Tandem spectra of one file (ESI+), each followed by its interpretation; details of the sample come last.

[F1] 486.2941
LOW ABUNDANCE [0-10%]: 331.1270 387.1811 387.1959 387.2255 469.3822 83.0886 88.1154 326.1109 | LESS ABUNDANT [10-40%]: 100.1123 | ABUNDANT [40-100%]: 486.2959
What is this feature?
By mass alone: 100.1123 C6H14N+. Tentative formulas, best first: C27H40N3O5+ 0.09. Observed at 0.7 min.

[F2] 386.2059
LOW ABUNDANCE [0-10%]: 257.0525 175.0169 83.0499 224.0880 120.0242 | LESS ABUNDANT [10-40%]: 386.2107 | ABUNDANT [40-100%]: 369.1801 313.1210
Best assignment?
Tentative composition C19H33NO5P+. (p = 0.57). Observed at 0.8 min.
Annotated peaks: 83.0499: C5H7O+; 313.1210: C15H22O5P+ (loss of C4H11N); 369.1801: C19H30O5P+ (loss of NH3); 386.2107: C19H33NO5P+ (precursor)

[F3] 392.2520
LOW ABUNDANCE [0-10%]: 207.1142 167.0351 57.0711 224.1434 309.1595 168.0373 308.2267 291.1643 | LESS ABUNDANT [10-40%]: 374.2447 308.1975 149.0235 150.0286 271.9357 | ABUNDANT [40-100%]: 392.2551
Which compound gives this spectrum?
By mass alone: 150.0286 C6H4N3O2+. Tentative formulas, best first: C21H34N3O4+ 0.42. Observed at 0.8 min.

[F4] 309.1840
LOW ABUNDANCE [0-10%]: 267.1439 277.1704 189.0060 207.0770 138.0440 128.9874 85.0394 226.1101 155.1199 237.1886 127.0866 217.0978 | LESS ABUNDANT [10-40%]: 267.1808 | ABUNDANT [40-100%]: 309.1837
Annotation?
By mass alone: 85.0394 C3H5N2O+. Observed at 0.9 min.

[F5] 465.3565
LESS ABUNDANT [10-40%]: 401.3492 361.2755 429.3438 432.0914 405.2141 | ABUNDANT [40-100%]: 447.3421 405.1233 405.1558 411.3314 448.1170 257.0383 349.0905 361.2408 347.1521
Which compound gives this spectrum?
Tentative composition C28H49O5+. A better scan would help confirm this. Observed at 1.0 min.

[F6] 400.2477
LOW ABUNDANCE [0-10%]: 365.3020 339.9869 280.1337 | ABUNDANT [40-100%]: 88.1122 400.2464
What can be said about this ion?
By mass alone: 88.1122 C5H14N+. Tentative formulas, best first: C24H34NO4+ 0.43. Observed at 1.0 min.

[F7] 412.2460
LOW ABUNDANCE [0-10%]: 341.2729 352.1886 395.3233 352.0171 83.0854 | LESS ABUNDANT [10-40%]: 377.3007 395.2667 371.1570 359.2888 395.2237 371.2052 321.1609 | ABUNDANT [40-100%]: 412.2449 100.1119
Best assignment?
By mass alone: 100.1119 C6H14N+, 83.0854 C6H11+. Observed at 1.0 min.

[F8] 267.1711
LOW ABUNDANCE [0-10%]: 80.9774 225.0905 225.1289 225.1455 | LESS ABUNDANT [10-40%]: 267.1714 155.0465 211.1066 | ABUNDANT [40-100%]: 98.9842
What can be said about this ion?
Tentatively Tributyl phosphate, CCCCOP(=O)(OCCCC)OCCCC or a related isomer (C12H27O4P, [M+H]+). A better scan would help confirm this. (p = 0.52). Observed at 1.1 min.
Annotated peaks: 98.9842: H4O4P+; 155.0465: C4H12O4P+; 267.1714: C12H28O4P+ (precursor)
Structure candidates for C12H27O4P [M+H]+, most likely first: Tributyl phosphate, CCCCOP(=O)(OCCCC)OCCCC, p=0.27; butyl bis(2-methylpropyl) phosphate, CCCCOP(=O)(OCC(C)C)OCC(C)C, p=0.05; Triisobutyl phosphate, CC(C)COP(=O)(OCC(C)C)OCC(C)C, p=0.05; none of these, p=0.63

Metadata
Species: Homo sapiens
Material: plasma
Project: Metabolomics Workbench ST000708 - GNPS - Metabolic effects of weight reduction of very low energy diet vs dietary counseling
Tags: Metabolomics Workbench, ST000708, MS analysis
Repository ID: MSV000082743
